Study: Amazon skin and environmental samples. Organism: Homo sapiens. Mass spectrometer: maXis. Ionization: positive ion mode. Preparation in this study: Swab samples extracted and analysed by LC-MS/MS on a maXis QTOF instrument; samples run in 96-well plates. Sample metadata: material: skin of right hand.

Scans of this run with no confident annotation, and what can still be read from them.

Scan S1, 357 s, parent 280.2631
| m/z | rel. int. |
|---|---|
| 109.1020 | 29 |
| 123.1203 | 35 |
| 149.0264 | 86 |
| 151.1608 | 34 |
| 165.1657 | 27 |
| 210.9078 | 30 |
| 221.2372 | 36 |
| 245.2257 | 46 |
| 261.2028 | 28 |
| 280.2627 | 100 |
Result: Tentative composition C18H34NO+. Much of the strong signal is not assigned to this ion.

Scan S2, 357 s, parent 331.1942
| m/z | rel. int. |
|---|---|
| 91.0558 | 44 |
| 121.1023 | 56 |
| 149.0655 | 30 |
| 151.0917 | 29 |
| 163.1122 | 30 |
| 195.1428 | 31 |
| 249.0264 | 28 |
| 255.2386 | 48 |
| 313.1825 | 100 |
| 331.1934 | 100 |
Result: Precursor loses H2O to 313.1825.

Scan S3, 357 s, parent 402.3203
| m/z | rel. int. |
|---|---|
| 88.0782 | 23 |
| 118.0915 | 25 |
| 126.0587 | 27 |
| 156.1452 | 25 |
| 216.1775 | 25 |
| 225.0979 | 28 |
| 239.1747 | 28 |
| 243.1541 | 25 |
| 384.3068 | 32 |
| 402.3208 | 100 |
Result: Tentative composition C22H44NO5+. This scan alone may not settle the call. Much of the strong signal is not assigned to this ion.

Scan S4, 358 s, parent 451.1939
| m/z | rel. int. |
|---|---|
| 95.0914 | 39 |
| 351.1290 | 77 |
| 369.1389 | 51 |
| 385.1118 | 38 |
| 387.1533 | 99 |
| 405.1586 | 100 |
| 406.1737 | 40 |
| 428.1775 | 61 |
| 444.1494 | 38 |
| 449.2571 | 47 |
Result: Precursor loses CH3NO to 406.1737.

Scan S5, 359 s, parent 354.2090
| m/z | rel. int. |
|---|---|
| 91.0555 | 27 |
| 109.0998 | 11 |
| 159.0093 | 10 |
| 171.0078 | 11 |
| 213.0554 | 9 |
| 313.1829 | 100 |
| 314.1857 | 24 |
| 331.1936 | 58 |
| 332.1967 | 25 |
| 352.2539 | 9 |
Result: Tentative composition C22H28NO3+. This scan alone may not settle the call.

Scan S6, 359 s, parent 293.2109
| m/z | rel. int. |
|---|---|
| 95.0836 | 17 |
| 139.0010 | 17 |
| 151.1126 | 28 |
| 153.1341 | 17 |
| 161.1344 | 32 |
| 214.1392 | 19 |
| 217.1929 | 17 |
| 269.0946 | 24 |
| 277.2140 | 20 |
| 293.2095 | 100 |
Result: Composition C18H29O3+; not identified further. This scan alone may not settle the call. Much of the strong signal is not assigned to this ion.

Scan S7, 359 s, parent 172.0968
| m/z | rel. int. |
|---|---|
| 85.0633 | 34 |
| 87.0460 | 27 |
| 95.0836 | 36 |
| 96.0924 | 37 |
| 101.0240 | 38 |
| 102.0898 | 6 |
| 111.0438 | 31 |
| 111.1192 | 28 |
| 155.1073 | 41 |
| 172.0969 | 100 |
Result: Tentative composition C8H14NO3+.

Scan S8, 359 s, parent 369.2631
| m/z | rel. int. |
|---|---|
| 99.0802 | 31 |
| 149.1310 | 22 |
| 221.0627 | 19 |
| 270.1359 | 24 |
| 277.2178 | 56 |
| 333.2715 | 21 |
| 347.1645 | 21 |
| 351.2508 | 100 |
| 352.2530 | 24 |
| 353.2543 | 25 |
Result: Composition C21H37O5+; not identified further. Much of the strong signal is not assigned to this ion.

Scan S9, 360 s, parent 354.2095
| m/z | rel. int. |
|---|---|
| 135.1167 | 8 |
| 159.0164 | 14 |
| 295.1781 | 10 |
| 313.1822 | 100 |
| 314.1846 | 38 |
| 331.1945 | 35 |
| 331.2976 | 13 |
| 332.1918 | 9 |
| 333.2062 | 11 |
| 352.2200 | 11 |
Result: Tentative composition C22H28NO3+. This scan alone may not settle the call.

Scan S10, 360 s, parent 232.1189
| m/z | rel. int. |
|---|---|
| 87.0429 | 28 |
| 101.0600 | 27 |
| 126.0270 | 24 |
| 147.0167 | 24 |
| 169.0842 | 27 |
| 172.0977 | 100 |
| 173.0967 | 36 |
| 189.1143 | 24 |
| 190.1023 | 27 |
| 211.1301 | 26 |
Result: Composition C10H18NO5+; not identified further. This scan alone may not settle the call.

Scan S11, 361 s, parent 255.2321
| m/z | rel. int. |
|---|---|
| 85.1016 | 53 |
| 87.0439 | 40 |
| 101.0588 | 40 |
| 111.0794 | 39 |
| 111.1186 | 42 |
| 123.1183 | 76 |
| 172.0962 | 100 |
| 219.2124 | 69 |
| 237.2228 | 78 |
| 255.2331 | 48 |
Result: Composition C16H31O2+; not identified further. This scan alone may not settle the call.

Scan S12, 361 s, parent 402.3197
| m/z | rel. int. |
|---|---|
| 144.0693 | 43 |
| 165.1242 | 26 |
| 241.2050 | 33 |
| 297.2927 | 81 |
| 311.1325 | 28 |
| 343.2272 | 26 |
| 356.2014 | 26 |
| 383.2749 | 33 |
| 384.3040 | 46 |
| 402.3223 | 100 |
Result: Tentative composition C22H44NO5+. This scan alone may not settle the call. Much of the strong signal is not assigned to this ion.

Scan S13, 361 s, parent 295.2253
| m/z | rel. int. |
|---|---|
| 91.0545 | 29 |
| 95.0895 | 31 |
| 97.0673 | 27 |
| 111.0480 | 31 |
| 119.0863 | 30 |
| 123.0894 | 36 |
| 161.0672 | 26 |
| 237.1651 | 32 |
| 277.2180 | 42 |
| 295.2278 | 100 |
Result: Tentative composition C18H31O3+. This scan alone may not settle the call. Much of the strong signal is not assigned to this ion.

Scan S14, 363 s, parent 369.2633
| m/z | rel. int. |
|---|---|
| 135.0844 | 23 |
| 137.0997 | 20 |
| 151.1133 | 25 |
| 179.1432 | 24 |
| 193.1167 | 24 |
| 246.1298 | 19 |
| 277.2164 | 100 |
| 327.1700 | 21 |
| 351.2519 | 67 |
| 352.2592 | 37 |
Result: Composition C21H37O5+; not identified further. Much of the strong signal is not assigned to this ion.

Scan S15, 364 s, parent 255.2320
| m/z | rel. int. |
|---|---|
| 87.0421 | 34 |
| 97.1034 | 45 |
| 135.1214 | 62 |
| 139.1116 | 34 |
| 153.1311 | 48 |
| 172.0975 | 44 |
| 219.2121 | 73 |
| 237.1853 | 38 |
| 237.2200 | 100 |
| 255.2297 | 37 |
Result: Composition C16H31O2+; not identified further. Much of the strong signal is not assigned to this ion.

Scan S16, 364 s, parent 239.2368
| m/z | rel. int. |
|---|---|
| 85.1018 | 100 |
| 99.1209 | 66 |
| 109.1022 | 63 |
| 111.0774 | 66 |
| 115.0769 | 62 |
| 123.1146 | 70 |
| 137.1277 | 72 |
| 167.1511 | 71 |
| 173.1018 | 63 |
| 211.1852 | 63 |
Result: C16H31O+; most likely C16H30O as [M+H]+. No structure assigned. Much of the strong signal is not assigned to this ion.

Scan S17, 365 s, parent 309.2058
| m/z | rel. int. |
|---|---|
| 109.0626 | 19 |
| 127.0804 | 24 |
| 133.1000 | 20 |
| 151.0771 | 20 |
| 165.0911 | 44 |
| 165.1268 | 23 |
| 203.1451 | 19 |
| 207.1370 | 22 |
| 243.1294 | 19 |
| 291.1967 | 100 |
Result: Tentative composition C18H29O4+. Much of the strong signal is not assigned to this ion.

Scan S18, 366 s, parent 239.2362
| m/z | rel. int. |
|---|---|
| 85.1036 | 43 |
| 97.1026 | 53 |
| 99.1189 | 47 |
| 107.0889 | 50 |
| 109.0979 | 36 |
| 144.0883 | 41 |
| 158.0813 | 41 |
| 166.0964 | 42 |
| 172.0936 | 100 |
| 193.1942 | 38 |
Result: Tentative composition C16H31O+. This scan alone may not settle the call. Much of the strong signal is not assigned to this ion.

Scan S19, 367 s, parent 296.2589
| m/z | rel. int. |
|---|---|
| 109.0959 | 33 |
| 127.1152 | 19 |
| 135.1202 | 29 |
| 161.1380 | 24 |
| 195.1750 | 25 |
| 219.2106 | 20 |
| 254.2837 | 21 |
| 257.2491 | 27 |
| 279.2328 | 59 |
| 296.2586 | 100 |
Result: Composition C18H34NO2+; not identified further. Much of the strong signal is not assigned to this ion.

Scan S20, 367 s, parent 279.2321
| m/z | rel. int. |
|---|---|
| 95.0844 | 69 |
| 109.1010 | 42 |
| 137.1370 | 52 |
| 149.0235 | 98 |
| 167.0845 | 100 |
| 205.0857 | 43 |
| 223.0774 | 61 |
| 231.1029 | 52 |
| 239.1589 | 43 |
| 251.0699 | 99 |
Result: Small ions: 109.1010 C8H13+.

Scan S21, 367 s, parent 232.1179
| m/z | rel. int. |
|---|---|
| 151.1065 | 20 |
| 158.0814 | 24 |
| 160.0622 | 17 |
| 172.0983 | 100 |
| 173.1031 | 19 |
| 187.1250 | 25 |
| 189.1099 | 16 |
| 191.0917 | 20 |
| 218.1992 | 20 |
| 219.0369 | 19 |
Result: Tentative composition C10H18NO5+. This scan alone may not settle the call.

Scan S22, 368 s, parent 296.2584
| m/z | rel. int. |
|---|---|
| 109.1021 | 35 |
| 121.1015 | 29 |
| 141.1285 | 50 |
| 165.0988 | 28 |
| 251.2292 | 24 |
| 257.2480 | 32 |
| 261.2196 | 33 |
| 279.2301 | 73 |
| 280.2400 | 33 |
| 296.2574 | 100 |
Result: Composition C18H34NO2+; not identified further.

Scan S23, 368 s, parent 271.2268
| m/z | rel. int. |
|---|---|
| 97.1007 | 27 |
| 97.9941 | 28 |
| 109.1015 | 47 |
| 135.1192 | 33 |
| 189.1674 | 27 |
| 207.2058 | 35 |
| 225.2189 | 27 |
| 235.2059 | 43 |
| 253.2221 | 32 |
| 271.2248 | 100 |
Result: Tentative composition C16H31O3+.

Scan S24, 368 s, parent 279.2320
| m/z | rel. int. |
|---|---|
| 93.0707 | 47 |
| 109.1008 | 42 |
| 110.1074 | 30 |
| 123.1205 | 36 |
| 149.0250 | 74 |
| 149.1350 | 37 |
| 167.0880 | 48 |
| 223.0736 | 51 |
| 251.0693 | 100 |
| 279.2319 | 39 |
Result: Tentative composition C18H31O2+. Much of the strong signal is not assigned to this ion.

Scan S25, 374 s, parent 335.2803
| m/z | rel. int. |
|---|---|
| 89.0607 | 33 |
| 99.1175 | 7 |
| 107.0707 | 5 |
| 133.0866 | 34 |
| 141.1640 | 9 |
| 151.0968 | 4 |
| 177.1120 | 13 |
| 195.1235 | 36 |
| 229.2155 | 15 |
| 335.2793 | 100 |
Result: Tentatively 2-[2-[2-(2-decoxyethoxy)ethoxy]ethoxy]ethanol, CCCCCCCCCCOCCOCCOCCOCCO or a related isomer (C18H38O5, [M+H]+).
Peak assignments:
  335.2793: C18H39O5+ (precursor)
  229.2155: C14H29O2+ (C4H10O3 lost)
  195.1235: C8H19O5+ (C10H20 lost)
  151.0968: C6H15O4+ (C12H24O lost)
  141.1640: C10H21+ (C8H18O5 lost)
  107.0707: C4H11O3+
  99.1175: C7H15+
Ranked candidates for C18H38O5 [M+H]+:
  2-[2-[2-(2-decoxyethoxy)ethoxy]ethoxy]ethanol, CCCCCCCCCCOCCOCCOCCOCCO (53%)
  2-[2-[2-[2-(3-methylnonoxy)ethoxy]ethoxy]ethoxy]ethanol, CCCCCCC(C)CCOCCOCCOCCOCCO (6%)
  2-[2-[2-[2-(2-methylnonoxy)ethoxy]ethoxy]ethoxy]ethanol, CCCCCCCC(C)COCCOCCOCCOCCO (3%)
  other (38%)

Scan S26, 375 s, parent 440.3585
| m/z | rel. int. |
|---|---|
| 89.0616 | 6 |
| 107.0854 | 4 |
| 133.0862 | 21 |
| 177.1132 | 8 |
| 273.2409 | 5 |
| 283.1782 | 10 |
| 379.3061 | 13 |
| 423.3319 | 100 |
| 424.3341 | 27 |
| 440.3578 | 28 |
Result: Tentatively CCCCCCCCCCOCCOCCOCCOCCOCCOCCO or a related isomer (C22H46O7, [M+NH4]+). Class: Organooxygen compounds.
Peak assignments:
  440.3578: C22H50NO7+ (precursor)
  423.3319: C22H47O7+ (NH3 lost)
  379.3061: C20H43O6+ (C2H7NO lost)
  177.1132: C8H17O4+
  133.0862: C6H13O3+
Ranked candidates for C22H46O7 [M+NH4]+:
  CCCCCCCCCCOCCOCCOCCOCCOCCOCCO (58%)
  CC(C)CCCCCCCOCCOCCOCCOCCOCCOCCO (5%)
  CCCCCC(CCC)COCCOCCOCCOCCOCCOCCO (3%)
  other (34%)

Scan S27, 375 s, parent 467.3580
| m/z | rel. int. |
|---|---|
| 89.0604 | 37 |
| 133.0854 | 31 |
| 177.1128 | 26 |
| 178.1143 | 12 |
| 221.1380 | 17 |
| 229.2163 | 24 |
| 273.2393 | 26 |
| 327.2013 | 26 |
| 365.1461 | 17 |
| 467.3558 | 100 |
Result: Tentative composition C24H51O8+.

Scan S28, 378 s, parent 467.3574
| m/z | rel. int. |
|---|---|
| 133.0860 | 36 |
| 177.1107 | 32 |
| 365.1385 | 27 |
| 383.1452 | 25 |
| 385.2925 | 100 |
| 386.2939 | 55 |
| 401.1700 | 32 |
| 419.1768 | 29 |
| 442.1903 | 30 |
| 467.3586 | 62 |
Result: Composition C24H51O8+; not identified further. This scan alone may not settle the call. Much of the strong signal is not assigned to this ion.

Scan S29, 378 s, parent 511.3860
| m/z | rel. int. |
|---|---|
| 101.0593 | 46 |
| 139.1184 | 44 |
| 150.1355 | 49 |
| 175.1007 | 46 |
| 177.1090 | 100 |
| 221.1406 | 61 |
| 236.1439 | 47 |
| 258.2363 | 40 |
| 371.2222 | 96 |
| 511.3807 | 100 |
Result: Tentative composition C26H55O9+. This scan alone may not settle the call. Much of the strong signal is not assigned to this ion.

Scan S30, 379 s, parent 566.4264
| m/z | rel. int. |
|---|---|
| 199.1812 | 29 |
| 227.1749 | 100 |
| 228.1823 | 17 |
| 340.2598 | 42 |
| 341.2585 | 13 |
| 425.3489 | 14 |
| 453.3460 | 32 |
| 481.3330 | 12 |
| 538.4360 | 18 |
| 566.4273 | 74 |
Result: Tentative composition C30H56N5O5+.
Peak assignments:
  566.4273: C30H56N5O5+ (precursor)
  538.4360: C29H56N5O4+ (CO lost)
  425.3489: C23H45N4O3+ (C7H11NO2 lost)
  340.2598: C18H34N3O3+
  228.1823: C10H22N5O+
  227.1749: C12H23N2O2+
  199.1812: C11H23N2O+
Ranked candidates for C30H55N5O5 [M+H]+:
  CC(C)CC1NC(=O)C(CC(C)C)NC(=O)C(CC(C)C)NC(=O)C(CC(C)C)NC(=O)C(CC(C)C)NC1=O (19%)
  Viscumamide, CCC(C)C1NC(=O)C(CC(C)C)NC(=O)C(C(C)CC)NC(=O)C(CC(C)C)NC(=O)C(CC(C)C)NC1=O (12%)
  Cyclo-(L-Ile-Leu-Leu-Leu-Leu), CCC(C)C1NC(=O)C(CC(C)C)NC(=O)C(CC(C)C)NC(=O)C(CC(C)C)NC(=O)C(CC(C)C)NC1=O (8%)
  Clavatustide C, CCC(C)C1NC(=O)C(CC(C)C)NC(=O)C(CC(C)C)NC(=O)C(CC(C)C)NC(=O)C(C(C)CC)NC1=O (6%)
  other (55%)

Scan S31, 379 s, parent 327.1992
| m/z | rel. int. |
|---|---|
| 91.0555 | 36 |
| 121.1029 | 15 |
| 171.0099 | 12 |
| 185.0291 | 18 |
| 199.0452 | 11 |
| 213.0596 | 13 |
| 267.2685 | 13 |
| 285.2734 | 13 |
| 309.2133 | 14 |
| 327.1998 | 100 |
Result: Tentative composition C18H31O3S+. This scan alone may not settle the call.

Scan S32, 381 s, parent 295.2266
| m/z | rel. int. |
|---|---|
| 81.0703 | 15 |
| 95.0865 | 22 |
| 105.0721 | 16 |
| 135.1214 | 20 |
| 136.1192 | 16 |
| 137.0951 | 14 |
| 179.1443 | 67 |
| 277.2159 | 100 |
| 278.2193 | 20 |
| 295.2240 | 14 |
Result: Composition C18H31O3+; not identified further.

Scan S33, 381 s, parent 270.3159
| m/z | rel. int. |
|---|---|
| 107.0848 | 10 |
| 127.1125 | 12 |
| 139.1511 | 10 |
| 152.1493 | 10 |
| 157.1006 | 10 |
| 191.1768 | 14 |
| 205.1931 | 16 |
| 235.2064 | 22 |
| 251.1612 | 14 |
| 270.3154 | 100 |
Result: Tentative composition C18H40N+.

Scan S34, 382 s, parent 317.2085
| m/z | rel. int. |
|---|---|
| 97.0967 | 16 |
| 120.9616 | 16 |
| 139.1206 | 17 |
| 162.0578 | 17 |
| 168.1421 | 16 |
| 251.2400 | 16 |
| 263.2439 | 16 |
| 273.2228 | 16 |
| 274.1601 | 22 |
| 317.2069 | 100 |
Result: Composition C18H30NaO3+; not identified further. Another ion of the same compound would help confirm this. Much of the strong signal is not assigned to this ion.
